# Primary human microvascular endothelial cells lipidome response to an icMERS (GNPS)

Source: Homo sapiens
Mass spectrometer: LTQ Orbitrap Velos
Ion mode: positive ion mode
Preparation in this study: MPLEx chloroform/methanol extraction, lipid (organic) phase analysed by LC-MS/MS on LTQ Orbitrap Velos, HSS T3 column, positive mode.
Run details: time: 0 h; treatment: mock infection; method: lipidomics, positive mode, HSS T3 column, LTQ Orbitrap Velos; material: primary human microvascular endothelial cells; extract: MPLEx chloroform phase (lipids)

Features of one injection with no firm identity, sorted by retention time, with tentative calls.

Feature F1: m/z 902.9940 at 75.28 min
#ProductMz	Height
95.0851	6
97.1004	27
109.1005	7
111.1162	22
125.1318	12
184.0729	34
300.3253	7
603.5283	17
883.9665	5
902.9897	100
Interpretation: By mass alone: 125.1318 C9H17+, 111.1162 C8H15+, 109.1005 C8H13+, 97.1004 C7H13+, 95.0851 C7H11+. No formula scored well. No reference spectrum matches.

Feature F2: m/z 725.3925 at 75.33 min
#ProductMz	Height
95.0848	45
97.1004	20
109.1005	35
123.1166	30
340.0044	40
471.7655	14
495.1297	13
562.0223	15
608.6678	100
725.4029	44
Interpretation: By mass alone: 123.1166 C9H15+, 109.1005 C8H13+, 97.1004 C7H13+, 95.0848 C7H11+. No formula scored well. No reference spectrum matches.

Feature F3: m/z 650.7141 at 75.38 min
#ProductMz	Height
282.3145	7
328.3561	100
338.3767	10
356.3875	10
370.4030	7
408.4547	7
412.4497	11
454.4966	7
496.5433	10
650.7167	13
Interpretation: No formula scored well. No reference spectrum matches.

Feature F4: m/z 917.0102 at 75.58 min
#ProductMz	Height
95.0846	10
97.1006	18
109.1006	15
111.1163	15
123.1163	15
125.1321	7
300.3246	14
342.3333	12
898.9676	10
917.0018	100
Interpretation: By mass alone: 125.1321 C9H17+, 123.1163 C9H15+, 111.1163 C8H15+, 109.1006 C8H13+, 97.1006 C7H13+, 95.0846 C7H11+. No formula scored well. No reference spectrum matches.

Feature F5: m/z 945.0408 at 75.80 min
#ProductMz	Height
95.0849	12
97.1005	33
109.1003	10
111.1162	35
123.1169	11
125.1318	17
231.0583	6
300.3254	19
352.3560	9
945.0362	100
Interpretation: By mass alone: 125.1318 C9H17+, 123.1169 C9H15+, 111.1162 C8H15+, 109.1003 C8H13+, 97.1005 C7H13+, 95.0849 C7H11+. No formula scored well. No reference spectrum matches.

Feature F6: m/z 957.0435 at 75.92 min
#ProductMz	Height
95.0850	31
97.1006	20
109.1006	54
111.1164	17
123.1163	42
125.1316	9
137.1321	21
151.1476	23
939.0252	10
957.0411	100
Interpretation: By mass alone: 151.1476 C11H19+, 137.1321 C10H17+, 125.1316 C9H17+, 123.1163 C9H15+, 111.1164 C8H15+, 109.1006 C8H13+, 97.1006 C7H13+, 95.0850 C7H11+. No formula scored well. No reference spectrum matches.

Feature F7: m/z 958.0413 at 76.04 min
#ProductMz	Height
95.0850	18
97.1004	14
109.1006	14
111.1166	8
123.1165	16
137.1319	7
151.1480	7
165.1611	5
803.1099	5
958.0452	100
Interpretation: By mass alone: 151.1480 C11H19+, 137.1319 C10H17+, 123.1165 C9H15+, 111.1166 C8H15+, 109.1006 C8H13+, 97.1004 C7H13+, 95.0850 C7H11+. No formula scored well. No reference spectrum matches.

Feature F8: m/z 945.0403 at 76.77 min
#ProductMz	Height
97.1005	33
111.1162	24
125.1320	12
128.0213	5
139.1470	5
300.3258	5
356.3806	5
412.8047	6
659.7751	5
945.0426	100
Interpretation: By mass alone: 139.1470 C10H19+, 125.1320 C9H17+, 111.1162 C8H15+, 97.1005 C7H13+. No formula scored well. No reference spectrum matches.

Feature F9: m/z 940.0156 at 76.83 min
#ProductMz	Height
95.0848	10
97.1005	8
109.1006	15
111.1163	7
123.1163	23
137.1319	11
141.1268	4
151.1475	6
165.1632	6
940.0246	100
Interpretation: By mass alone: 165.1632 C12H21+, 151.1475 C11H19+, 141.1268 C9H17O+, 137.1319 C10H17+, 123.1163 C9H15+, 111.1163 C8H15+, 109.1006 C8H13+, 97.1005 C7H13+, 95.0848 C7H11+. No formula scored well. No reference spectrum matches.

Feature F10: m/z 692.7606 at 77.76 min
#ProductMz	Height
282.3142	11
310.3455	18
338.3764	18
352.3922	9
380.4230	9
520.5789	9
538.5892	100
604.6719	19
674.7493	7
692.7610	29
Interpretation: Likely inorganic or metal-containing ion. A better scan would help confirm this. (p = 0.78)

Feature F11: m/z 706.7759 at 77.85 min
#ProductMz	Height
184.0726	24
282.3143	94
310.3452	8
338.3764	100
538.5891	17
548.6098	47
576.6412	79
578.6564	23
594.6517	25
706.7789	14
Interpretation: No formula scored well. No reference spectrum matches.

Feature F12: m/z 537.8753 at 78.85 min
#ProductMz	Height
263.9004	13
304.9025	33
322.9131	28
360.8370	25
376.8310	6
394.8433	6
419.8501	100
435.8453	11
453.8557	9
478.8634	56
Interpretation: Likely inorganic or metal-containing ion. (p = 0.80)

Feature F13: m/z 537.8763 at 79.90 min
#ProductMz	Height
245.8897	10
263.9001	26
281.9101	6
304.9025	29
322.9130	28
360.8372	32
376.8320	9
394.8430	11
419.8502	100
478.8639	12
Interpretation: Likely inorganic or metal-containing ion. (p = 0.80)

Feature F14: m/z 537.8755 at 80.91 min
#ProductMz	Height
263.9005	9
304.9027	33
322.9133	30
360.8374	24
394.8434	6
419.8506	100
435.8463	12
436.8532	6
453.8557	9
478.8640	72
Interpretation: Likely inorganic or metal-containing ion. (p = 0.80)

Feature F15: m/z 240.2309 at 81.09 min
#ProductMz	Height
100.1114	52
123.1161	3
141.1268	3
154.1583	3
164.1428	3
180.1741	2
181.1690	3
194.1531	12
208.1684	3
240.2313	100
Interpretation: By mass alone: 154.1583 C10H20N+, 141.1268 C9H17O+, 123.1161 C9H15+, 100.1114 C6H14N+. No formula scored well. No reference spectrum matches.

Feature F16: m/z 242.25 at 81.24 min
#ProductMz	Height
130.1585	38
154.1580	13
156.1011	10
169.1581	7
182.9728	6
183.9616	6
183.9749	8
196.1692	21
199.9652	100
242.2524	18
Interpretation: No formula scored well. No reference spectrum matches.

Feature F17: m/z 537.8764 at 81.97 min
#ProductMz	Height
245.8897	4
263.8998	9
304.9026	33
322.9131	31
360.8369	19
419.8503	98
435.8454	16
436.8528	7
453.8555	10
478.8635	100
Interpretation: Likely inorganic or metal-containing ion. (p = 0.80)

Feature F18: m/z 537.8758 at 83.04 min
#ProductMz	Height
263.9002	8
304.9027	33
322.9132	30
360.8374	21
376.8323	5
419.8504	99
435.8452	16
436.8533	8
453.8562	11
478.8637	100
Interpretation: Likely inorganic or metal-containing ion. (p = 0.80)

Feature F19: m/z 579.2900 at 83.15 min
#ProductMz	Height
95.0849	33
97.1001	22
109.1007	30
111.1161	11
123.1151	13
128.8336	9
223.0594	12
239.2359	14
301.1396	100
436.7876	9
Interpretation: By mass alone: 111.1161 C8H15+, 109.1007 C8H13+, 97.1001 C7H13+, 95.0849 C7H11+. No formula scored well. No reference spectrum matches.

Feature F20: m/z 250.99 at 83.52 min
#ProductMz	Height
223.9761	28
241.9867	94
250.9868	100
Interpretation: Likely inorganic or metal-containing ion. (p = 0.80)

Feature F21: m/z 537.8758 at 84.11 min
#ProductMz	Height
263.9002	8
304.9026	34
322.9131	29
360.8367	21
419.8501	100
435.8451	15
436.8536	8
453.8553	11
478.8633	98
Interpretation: Likely inorganic or metal-containing ion. (p = 0.80)

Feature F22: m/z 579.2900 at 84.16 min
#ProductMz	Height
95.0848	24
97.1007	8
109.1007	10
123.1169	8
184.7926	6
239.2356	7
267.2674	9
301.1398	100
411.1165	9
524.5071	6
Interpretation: By mass alone: 123.1169 C9H15+, 109.1007 C8H13+, 97.1007 C7H13+, 95.0848 C7H11+. No formula scored well. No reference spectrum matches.

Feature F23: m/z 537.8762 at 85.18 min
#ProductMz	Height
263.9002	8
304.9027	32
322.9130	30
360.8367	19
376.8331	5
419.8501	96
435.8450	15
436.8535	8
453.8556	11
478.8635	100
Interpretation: Likely inorganic or metal-containing ion. (p = 0.80)

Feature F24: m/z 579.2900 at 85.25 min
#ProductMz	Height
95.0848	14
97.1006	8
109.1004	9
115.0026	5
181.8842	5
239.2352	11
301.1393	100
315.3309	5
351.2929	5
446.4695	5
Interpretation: By mass alone: 115.0026 C4H3O4+, 109.1004 C8H13+, 97.1006 C7H13+, 95.0848 C7H11+. No formula scored well. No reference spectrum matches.

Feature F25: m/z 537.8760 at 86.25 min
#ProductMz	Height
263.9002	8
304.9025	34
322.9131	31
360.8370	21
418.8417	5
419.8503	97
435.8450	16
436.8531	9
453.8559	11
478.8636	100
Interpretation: Likely inorganic or metal-containing ion. (p = 0.80)

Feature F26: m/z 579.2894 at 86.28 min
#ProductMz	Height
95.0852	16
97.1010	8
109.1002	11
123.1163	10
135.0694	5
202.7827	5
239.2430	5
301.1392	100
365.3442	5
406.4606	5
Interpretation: By mass alone: 123.1163 C9H15+, 109.1002 C8H13+, 97.1010 C7H13+, 95.0852 C7H11+. No formula scored well. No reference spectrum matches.

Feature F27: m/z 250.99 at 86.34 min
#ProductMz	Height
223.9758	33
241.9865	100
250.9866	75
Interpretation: Likely inorganic or metal-containing ion. (p = 0.80)

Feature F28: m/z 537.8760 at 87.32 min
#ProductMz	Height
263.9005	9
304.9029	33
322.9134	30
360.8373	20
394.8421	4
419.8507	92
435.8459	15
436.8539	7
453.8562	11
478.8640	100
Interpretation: Likely inorganic or metal-containing ion. (p = 0.80)

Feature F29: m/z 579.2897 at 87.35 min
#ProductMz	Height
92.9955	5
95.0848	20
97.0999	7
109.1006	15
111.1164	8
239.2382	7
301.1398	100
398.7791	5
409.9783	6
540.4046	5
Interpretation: By mass alone: 111.1164 C8H15+, 109.1006 C8H13+, 95.0848 C7H11+. No formula scored well. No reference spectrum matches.

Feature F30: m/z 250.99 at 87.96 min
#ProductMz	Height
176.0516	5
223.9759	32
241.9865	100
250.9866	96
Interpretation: Likely inorganic or metal-containing ion. (p = 0.80)
